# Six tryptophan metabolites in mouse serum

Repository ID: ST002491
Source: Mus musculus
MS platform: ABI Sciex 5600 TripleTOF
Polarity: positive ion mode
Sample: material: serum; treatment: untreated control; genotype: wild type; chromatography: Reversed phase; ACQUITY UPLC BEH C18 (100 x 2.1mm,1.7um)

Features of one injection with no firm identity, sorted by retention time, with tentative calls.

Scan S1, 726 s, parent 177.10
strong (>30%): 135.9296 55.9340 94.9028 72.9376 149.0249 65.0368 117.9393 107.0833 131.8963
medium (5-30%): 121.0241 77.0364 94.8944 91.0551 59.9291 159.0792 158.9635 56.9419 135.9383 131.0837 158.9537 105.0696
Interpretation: Reads as inorganic or metal-containing ion. This scan alone may not settle the call. Estimated probability 0.78.

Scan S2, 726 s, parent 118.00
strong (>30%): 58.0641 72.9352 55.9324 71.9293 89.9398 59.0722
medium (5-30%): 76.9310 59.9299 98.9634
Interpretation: Reads as inorganic or metal-containing ion. Estimated probability 0.80.

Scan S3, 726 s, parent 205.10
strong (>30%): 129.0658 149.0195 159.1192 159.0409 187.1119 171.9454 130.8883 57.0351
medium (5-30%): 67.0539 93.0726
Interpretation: Not annotated.

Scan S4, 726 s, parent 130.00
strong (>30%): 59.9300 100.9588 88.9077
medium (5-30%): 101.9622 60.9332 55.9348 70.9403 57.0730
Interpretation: Reads as inorganic or metal-containing ion. Estimated probability 0.80.

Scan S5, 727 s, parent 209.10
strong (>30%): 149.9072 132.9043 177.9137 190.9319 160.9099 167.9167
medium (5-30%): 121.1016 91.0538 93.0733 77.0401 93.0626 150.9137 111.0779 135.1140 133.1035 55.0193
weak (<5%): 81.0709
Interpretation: Reads as inorganic or metal-containing ion. Estimated probability 0.80. The spectrum may be mixed.

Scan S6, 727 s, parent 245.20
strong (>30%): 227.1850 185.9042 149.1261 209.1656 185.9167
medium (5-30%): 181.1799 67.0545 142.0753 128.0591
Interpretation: Reads as inorganic or metal-containing ion. This scan alone may not settle the call. Estimated probability 0.78.

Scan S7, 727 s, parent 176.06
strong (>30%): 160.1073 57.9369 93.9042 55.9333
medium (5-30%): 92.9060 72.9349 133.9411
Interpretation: Reads as inorganic or metal-containing ion. This scan alone may not settle the call. Estimated probability 0.78.

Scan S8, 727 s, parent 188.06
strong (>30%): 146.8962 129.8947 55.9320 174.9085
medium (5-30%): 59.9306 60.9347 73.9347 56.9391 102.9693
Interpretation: Reads as inorganic or metal-containing ion. Estimated probability 0.80.

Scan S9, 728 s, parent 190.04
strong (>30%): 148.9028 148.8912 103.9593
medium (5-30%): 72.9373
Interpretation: Reads as inorganic or metal-containing ion. This scan alone may not settle the call. Estimated probability 0.78.

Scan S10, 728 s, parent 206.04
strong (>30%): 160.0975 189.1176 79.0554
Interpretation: Reads as inorganic or metal-containing ion. This scan alone may not settle the call. Estimated probability 0.78.

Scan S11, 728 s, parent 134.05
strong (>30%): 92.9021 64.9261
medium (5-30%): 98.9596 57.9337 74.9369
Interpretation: Reads as inorganic or metal-containing ion. Estimated probability 0.80.

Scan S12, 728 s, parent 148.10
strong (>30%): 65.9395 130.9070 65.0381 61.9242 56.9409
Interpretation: Reads as inorganic or metal-containing ion. This scan alone may not settle the call. Estimated probability 0.78.

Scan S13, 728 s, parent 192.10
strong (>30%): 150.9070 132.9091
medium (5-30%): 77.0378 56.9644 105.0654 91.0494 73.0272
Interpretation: Reads as inorganic or metal-containing ion. This scan alone may not settle the call. Estimated probability 0.78.

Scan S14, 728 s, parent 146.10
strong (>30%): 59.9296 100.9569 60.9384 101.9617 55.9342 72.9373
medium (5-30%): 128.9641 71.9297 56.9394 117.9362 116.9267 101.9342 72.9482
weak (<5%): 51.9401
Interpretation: Reads as inorganic or metal-containing ion. Estimated probability 0.80.

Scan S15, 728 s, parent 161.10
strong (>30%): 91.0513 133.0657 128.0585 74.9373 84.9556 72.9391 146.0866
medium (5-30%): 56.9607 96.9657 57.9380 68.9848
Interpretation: Reads as inorganic or metal-containing ion. This scan alone may not settle the call. Estimated probability 0.78.

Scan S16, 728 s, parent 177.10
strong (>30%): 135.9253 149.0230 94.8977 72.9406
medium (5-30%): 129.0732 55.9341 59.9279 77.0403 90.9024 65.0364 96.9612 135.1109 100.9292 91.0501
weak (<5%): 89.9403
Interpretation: Reads as inorganic or metal-containing ion. This scan alone may not settle the call. Estimated probability 0.78.

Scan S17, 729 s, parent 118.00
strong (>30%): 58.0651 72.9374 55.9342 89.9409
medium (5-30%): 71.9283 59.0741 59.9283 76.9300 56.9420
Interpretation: Reads as inorganic or metal-containing ion. Estimated probability 0.80.

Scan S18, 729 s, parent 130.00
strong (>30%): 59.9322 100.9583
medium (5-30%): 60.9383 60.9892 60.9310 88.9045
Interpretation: Reads as inorganic or metal-containing ion. Estimated probability 0.80.

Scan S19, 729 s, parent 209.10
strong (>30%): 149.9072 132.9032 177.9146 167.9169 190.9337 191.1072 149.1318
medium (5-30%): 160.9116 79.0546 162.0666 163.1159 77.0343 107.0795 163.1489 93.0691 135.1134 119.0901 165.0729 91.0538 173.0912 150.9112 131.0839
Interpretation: Reads as inorganic or metal-containing ion. This scan alone may not settle the call. Estimated probability 0.78.

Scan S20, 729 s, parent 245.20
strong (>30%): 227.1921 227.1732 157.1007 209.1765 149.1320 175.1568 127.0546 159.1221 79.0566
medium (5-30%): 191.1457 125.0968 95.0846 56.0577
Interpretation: Reads as inorganic or metal-containing ion. This scan alone may not settle the call. Estimated probability 0.78.

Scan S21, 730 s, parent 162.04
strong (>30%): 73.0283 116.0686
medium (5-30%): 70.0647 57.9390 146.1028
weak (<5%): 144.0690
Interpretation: Not annotated.

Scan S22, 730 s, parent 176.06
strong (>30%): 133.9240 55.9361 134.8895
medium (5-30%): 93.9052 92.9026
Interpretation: Reads as inorganic or metal-containing ion. This scan alone may not settle the call. Estimated probability 0.78.
